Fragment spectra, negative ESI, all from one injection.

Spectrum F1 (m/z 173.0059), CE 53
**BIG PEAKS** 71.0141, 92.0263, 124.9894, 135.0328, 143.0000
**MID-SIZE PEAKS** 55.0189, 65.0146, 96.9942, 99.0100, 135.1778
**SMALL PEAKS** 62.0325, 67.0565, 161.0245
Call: Fragments with one fitting formula: 71.0141 C3H3O2-. The spectrum may be mixed. RT = 274 s

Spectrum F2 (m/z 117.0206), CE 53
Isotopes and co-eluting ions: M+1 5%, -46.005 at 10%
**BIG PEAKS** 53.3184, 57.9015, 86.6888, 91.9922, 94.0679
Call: Tentative composition C5HN4-. This ion alone may not settle the call. Much of the strong signal is not assigned to this ion. RT = 275 s

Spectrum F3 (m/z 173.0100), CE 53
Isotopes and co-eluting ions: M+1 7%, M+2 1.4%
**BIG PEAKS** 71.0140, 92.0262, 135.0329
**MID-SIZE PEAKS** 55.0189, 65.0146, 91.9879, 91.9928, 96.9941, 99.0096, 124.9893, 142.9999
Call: C6H5O6-; most likely C6H6O6 as [M-H]-. No structure assigned. RT = 277 s

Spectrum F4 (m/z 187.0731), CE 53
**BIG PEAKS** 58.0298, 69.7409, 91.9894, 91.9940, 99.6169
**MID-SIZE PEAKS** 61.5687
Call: Tentative composition C7H11N2O4-. A better scan would help confirm this. Much of the strong signal is not assigned to this ion. The spectrum may be mixed. RT = 278 s

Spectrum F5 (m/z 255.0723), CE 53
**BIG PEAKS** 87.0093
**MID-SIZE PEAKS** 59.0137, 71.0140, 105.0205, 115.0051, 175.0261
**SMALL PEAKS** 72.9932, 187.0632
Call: Tentative composition C8H15O9-. Estimated probability 0.79. The spectrum may be mixed. RT = 278 s.
Peak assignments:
87.0093 C3H3O3-
72.9932 C2HO3-
71.0140 C3H3O2-
59.0137 C2H3O2-

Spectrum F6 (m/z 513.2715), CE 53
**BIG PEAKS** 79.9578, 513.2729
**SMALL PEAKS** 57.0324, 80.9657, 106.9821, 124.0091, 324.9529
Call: C26H42NO7S-; most likely C26H43NO7S as [M-H]-. No structure assigned. Likely class: Steroids and steroid derivatives. What was isolated is the M+1 isotope of that ion. Estimated probability 0.85. RT = 281 s

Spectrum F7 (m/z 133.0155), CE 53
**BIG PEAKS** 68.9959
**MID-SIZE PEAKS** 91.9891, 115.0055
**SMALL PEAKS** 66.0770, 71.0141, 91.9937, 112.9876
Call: Fragments with one fitting formula: 71.0141 C3H3O2-. The spectrum may be mixed. RT = 281 s

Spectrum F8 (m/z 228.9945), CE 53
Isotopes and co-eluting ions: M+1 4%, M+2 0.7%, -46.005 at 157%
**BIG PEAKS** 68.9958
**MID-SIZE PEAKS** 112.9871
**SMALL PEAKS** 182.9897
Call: Tentative composition C4H3F6O4-. Estimated probability 0.84. RT = 284 s.
Peak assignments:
182.9897 C3HF6O2-
68.9958 CF3-

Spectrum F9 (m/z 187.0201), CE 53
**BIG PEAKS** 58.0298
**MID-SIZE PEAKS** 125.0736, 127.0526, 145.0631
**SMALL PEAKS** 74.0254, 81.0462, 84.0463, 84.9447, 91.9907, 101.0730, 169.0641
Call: Fragments with one fitting formula: 81.0462 C4H5N2-, 58.0298 C2H4NO-. The spectrum may be mixed. RT = 284 s

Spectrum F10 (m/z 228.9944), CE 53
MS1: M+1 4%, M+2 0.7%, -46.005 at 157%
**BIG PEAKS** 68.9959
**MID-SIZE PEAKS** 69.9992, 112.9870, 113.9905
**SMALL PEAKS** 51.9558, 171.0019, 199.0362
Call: Composition C4H3F6O4-; not identified further. Likely class: Organooxygen compounds. A better scan would help confirm this. Estimated probability 0.96. RT = 284 s.
Peak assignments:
68.9959 CF3-

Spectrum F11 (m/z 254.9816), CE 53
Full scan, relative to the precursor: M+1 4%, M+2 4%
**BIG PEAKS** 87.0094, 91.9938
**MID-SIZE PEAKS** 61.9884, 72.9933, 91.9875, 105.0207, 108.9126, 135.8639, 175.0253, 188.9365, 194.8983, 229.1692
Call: Composition C6H7O9S-; not identified further. A better scan would help confirm this. Estimated probability 0.97. RT = 284 s.
Peak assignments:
175.0253 C6H7O6-
87.0094 C3H3O3-
72.9933 C2HO3-

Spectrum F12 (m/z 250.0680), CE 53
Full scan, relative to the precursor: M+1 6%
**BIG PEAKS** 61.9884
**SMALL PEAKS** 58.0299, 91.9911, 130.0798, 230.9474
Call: Ranked ion formulas (unconfirmed): C7H12N3O7- (58% of fragment height). Fragments with one fitting formula: 58.0299 C2H4NO-. RT = 287 s

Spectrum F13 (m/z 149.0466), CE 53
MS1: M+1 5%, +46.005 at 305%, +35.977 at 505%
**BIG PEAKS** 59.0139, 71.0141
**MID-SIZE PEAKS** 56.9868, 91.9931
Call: C5H9O5-; most likely C5H10O5 as [M-H]-. No structure assigned. Estimated probability 0.70. RT = 290 s.
Peak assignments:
71.0141 C3H3O2-
59.0139 C2H3O2-

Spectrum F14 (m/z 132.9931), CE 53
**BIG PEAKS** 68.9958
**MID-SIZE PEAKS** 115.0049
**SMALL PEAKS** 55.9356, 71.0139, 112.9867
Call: Fragments with one fitting formula: 71.0139 C3H3O2-. The spectrum may be mixed. RT = 290 s

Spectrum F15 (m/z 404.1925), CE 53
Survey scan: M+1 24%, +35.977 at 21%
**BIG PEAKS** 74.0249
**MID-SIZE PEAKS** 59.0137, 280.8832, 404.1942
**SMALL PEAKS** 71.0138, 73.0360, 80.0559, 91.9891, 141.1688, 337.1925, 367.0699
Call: Ranked ion formulas (unconfirmed): C18H30NO9- (44% of fragment height). If C18H30NO9-: fragments: 74.0249 C2H4NO2-, 71.0138 C3H3O2-, 59.0137 C2H3O2-. RT = 291 s

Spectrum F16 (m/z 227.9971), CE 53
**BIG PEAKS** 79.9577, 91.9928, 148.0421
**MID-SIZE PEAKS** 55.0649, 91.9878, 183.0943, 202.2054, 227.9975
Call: Tentative composition C8H6NO5S-. A better scan would help confirm this. Much of the strong signal is not assigned to this ion. RT = 291 s

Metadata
Organism or sample type: Mus musculus
MS platform: Thermo Q Exactive Orbitrap
Time: 4 h after injection
Treatment: intracerebroventricular leptin
Material: duodenum intestinal content
Dose: 3 µg per mouse
Sample: sample source: Intestinal content; chromatography: HILIC; Merck SeQuant ZIC-HILIC (150 x 2.1 mm, 5 µm)
Data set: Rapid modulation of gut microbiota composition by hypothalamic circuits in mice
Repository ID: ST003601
